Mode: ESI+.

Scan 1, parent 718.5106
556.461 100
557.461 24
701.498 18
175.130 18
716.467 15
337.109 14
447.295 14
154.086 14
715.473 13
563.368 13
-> Losses from the precursor: C6H10O5 to 556.461. Low-mass fragments fit 154.086 C8H12NO2+. Retention 554 s.

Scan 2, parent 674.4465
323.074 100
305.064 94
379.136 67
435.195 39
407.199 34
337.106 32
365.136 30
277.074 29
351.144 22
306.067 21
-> Unknown. Retention 555 s.

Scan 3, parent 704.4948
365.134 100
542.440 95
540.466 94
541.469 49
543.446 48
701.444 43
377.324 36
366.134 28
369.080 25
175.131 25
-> Losses from the precursor: C6H10O5 to 542.440. Retention 553 s.

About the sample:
Source: Homo sapiens
Instrument: maXis
Study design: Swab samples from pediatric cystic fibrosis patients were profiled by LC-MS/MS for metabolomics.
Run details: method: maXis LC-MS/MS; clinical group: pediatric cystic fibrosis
Title: Pediatric CF samples
Accession: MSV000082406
